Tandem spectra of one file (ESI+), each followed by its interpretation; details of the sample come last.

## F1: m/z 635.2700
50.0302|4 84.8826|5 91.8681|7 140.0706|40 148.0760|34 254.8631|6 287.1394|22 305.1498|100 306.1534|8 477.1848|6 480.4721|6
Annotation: Best ion formula, uncertain: C33H39N4O9+. A better scan would help confirm this. Estimated probability 0.62. Observed at 3.4 min.
Annotated peaks: 140.0706: C7H10NO2+ | 148.0760: C9H10NO+ | 287.1394: C16H19N2O3+ | 305.1498: C16H21N2O4+

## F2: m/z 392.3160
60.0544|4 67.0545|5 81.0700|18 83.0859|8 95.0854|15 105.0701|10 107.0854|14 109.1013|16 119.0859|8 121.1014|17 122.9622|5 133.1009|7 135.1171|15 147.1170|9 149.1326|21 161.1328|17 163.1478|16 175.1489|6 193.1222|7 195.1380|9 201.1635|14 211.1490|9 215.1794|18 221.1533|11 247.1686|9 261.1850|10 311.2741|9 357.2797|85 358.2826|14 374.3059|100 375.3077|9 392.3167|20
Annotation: Tentatively CC(CCC(=O)O)C1CCC2C3C(O)CC4CC(N)CCC4(C)C3CCC12C or a related isomer (C24H41NO3, [M+H]+). Estimated probability 0.51. Observed at 4.6 min.
Ranked candidates for C24H41NO3 [M+H]+: CC(CCC(=O)O)C1CCC2C3C(O)CC4CC(N)CCC4(C)C3CCC12C (0.12) | CC(CCC(=O)O)C1CCC2C3CCC4CC(N)CCC4(C)C3CC(O)C12C (0.08) | other (0.80)
Annotated peaks: 67.0545: C5H7+ | 81.0700: C6H9+ | 83.0859: C6H11+ | 95.0854: C7H11+ | 105.0701: C8H9+ | 107.0854: C8H11+ | 109.1013: C8H13+ | 119.0859: C9H11+ | 121.1014: C9H13+ | 133.1009: C10H13+ | 135.1171: C10H15+ | 147.1170: C11H15+ | 149.1326: C11H17+ | 161.1328: C12H17+ | 163.1478: C12H19+ | 175.1489: C13H19+ | 193.1222: C12H17O2+ | 195.1380: C12H19O2+ | 201.1635: C15H21+ | 211.1490: C16H19+ | 215.1794: C16H23+ | 221.1533: C14H21O2+ | 247.1686: C16H23O2+ | 261.1850: C17H25O2+ | 311.2741: C23H35+ loss of CH7NO3 | 357.2797: C24H37O2+ loss of H2O + NH3 | 374.3059: C24H40NO2+ loss of H2O | 392.3167: C24H42NO3+ precursor

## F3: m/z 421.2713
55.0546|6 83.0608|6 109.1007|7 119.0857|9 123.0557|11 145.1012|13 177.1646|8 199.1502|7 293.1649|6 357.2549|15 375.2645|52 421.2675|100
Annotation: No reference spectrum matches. Candidate ion formulas, none certain: C23H37N2O5+ (78% of fragment height). Precursor loses CH2O2 + H2O to 357.2549. By mass alone: 145.1012 C11H13+, 123.0557 C6H7N2O+, 119.0857 C9H11+, 83.0608 C4H7N2+, 55.0546 C4H7+. Observed at 4.8 min.

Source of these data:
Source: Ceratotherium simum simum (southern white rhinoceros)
Mass spectrometer: Q Exactive
Health: healthy
Sex: female
Setting: zoo
Latitude and longitude as deposited: 32.88 N, 117.23 W
Method: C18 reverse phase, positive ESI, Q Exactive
Material: feces
Extract: methanol-water (1:1)
Study: SD Zoo - Rhino fecal samples 2019
